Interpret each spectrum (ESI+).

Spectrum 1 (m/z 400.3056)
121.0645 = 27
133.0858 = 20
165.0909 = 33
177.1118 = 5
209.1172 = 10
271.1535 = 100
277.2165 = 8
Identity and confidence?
Peaks explained: 271.1535 C14H23O5+, 209.1172 C12H17O3+, 165.0909 C10H13O2+, 121.0645 C8H9O+. Likely Triton X-45(n=4), CC(C)(C)CC(C)(C)c1ccc(OCCOCCOCCOCCO)cc1 (C22H38O5, [M+NH4]+). Confidence 0.74. Observed at 954 s.
Structure candidates for C22H38O5 [M+NH4]+, most likely first: 0.74 Triton X-45(n=4), CC(C)(C)CC(C)(C)c1ccc(OCCOCCOCCOCCO)cc1; 0.04 CCCCCC(C)(C)c1ccc(OCCOCCOCCOCCO)cc1; 0.22 something else

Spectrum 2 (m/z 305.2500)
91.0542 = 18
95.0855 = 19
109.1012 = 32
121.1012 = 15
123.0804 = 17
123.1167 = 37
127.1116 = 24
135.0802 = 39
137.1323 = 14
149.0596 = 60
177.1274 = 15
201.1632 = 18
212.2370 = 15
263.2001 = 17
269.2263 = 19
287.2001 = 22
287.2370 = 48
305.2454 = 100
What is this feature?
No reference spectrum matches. Formula: undetermined. By mass alone: 95.0855 C7H11+, 91.0542 C7H7+. Observed at 1093 s.

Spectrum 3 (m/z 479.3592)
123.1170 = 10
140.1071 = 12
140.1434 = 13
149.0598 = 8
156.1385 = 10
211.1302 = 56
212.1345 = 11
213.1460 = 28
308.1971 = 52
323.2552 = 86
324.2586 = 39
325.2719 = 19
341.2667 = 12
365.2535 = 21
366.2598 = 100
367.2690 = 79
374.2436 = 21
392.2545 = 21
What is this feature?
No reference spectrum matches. Formula: undetermined. By mass alone: 156.1385 C9H18NO+, 140.1434 C9H18N+, 140.1071 C8H14NO+. Observed at 724 s.

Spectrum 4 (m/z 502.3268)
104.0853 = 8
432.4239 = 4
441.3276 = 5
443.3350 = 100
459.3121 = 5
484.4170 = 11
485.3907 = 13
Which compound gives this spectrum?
Composition C24H50NNaO6P+; not identified further. This scan alone may not settle the call. Observed at 1324 s.

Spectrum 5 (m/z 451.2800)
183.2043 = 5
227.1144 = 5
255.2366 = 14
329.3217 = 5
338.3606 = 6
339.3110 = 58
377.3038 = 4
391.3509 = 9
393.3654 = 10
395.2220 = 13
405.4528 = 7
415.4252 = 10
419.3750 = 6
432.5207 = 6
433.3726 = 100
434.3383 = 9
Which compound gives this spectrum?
Tentative composition C22H44O7P+. This scan alone may not settle the call. Observed at 1136 s.

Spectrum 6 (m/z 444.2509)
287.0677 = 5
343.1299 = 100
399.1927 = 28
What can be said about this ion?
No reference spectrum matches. Candidate ion formulas, none certain: C22H39NO6P+, score 0.62. If right, neutral C22H38NO6P, [M+H]+. If C22H39NO6P+: main product ions: 399.1927 C20H32O6P+, 343.1299 C16H24O6P+, 287.0677 C12H16O6P+. Neutral losses: C2H7N to 399.1927. Observed at 763 s.

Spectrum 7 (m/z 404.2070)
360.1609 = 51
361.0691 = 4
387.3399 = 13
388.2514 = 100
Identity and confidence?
Tentative composition C22H30NO6+. This scan alone may not settle the call. Some main peaks are unassigned, so the spectrum may be mixed. Observed at 454 s.

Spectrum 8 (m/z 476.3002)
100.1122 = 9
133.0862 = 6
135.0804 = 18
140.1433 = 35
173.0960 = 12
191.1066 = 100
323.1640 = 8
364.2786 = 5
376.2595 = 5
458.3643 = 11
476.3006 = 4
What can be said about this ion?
Main product ions: 191.1066 C12H15O2+, 135.0804 C9H11O+. Tentative composition C27H42NO6+. Confidence 0.58. Observed at 780 s.

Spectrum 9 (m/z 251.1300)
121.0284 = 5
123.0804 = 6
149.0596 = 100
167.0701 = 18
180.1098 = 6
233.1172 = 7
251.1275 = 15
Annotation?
Main product ions: 233.1172 C14H17O3+, 167.0701 C9H11O3+, 149.0596 C9H9O2+, 123.0804 C8H11O+. Ion C14H19O4+, likely [M+H]+ of C14H18O4; structure open. Confidence 0.72. Observed at 626 s.

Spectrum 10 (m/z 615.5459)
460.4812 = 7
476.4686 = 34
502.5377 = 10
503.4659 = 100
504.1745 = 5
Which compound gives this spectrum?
Likely inorganic or metal-containing ion. This scan alone may not settle the call. Confidence 0.66. Observed at 1179 s.

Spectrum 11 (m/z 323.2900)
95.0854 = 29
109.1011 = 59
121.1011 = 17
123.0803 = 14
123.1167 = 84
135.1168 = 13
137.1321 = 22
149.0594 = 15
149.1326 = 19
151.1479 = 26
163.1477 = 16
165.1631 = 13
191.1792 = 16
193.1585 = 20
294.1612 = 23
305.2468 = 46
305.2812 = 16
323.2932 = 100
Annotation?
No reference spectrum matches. Formula: undetermined. Neutral losses: H2O to 305.2812. By mass alone: 123.1167 C9H15+, 109.1011 C8H13+, 95.0854 C7H11+. Observed at 993 s.

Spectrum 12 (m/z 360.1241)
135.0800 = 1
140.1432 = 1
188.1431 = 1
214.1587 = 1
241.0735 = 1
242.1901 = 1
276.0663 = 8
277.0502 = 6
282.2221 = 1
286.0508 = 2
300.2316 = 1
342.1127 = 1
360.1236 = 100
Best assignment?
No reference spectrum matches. Candidate ion formulas, none certain: C22H18NO4+, score 0.55. If C22H18NO4+: assigned ions: 342.1127 C22H16NO3+, 277.0502 C17H9O4+, 276.0663 C17H10NO3+. Neutral losses: H2O to 342.1127. Observed at 467 s.

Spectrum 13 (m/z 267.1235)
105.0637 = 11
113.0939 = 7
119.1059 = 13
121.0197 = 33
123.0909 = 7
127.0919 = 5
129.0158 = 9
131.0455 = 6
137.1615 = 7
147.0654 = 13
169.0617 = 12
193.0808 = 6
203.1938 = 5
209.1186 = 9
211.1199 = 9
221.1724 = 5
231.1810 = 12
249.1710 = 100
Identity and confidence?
Tentative composition C14H19O5+. This scan alone may not settle the call. Some main peaks are unassigned, so the spectrum may be mixed. Observed at 432 s.

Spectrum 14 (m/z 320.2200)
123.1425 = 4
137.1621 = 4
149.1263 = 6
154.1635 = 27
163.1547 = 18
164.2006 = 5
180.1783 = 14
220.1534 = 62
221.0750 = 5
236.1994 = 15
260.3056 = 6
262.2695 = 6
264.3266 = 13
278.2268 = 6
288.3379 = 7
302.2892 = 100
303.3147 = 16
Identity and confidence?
Composition C19H30NO3+; not identified further. This scan alone may not settle the call. Some main peaks are unassigned, so the spectrum may be mixed. Observed at 631 s.

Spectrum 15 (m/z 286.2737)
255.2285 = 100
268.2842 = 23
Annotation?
Tentative composition C17H36NO2+. Some main peaks are unassigned, so the spectrum may be mixed. Observed at 1279 s.

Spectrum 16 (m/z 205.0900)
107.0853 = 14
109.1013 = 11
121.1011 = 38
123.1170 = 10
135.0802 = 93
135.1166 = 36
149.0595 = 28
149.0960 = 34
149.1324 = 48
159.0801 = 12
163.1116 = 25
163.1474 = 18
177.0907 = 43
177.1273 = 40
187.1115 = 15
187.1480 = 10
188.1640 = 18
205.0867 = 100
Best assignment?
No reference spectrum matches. Formula: undetermined. By mass alone: 123.1170 C9H15+, 109.1013 C8H13+. Observed at 952 s.

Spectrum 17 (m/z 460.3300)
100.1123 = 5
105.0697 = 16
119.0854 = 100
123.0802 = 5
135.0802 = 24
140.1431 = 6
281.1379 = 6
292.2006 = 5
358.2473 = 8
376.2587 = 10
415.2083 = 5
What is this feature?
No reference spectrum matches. Formula: undetermined. By mass alone: 140.1431 C9H18N+, 119.0854 C9H11+, 105.0697 C8H9+. Observed at 528 s.

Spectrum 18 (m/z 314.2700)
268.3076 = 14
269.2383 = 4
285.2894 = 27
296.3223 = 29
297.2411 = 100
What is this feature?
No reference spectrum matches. Candidate ion formulas, none certain: C18H36NO3+, score 0.33. Observed at 1137 s.

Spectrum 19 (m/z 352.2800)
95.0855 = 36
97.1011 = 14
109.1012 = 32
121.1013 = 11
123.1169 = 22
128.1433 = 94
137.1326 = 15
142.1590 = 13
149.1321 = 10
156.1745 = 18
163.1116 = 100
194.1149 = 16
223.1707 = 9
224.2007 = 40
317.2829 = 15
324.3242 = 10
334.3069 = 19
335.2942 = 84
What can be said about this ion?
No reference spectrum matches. Formula: undetermined. By mass alone: 128.1433 C8H18N+, 109.1012 C8H13+, 95.0855 C7H11+. Observed at 1262 s.

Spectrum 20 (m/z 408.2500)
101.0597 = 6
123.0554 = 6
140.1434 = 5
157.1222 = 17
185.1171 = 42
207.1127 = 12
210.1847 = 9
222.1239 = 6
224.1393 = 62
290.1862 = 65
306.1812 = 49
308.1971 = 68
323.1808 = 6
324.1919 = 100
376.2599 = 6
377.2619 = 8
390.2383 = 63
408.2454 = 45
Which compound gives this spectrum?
Main product ions: 324.1919 C16H26N3O4+, 308.1971 C16H26N3O3+, 290.1862 C16H24N3O2+. Tentative composition C21H34N3O5+. Confidence 0.59. Observed at 530 s.

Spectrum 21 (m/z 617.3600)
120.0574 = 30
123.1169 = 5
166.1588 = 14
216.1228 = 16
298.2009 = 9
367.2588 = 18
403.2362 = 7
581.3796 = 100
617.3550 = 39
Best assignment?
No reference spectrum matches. Formula: undetermined. By mass alone: 166.1588 C11H20N+, 123.1169 C9H15+. Observed at 1347 s.

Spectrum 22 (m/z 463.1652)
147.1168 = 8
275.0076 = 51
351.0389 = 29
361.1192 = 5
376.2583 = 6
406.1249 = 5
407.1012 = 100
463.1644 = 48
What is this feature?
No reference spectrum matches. Formula: undetermined. Neutral losses: C4H8 to 407.1012. By mass alone: 147.1168 C11H15+. Observed at 629 s.

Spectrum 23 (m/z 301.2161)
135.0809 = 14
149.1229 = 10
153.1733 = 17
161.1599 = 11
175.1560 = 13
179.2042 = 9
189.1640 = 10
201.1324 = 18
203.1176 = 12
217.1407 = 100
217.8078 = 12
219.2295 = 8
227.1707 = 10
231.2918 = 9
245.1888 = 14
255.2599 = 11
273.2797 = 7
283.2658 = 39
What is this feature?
Composition C20H29O2+; not identified further. This scan alone may not settle the call. Some main peaks are unassigned, so the spectrum may be mixed. Observed at 1311 s.

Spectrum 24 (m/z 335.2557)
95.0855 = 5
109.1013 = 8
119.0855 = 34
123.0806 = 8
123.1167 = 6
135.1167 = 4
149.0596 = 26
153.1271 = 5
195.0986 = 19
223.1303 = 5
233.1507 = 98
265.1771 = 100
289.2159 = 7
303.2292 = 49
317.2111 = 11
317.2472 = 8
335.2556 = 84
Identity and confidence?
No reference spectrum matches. Formula: undetermined. Neutral losses: CH4O to 303.2292. By mass alone: 123.0806 C8H11O+, 119.0855 C9H11+, 109.1013 C8H13+. Observed at 773 s.

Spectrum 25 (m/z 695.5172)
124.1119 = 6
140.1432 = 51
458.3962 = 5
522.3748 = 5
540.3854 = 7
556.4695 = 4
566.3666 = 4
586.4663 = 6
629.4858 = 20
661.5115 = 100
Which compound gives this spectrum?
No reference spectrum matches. Formula: undetermined. By mass alone: 140.1432 C9H18N+, 124.1119 C8H14N+. Observed at 769 s.

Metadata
Organism: Homo sapiens
Acquired on: LTQ Orbitrap Velos
Study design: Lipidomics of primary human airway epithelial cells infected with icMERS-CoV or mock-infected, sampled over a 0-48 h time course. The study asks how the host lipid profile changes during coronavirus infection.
Time: 36 h
Material: primary human airway epithelial cells
Method: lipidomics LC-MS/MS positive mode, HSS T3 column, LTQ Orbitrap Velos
Treatment: mock infection
Project: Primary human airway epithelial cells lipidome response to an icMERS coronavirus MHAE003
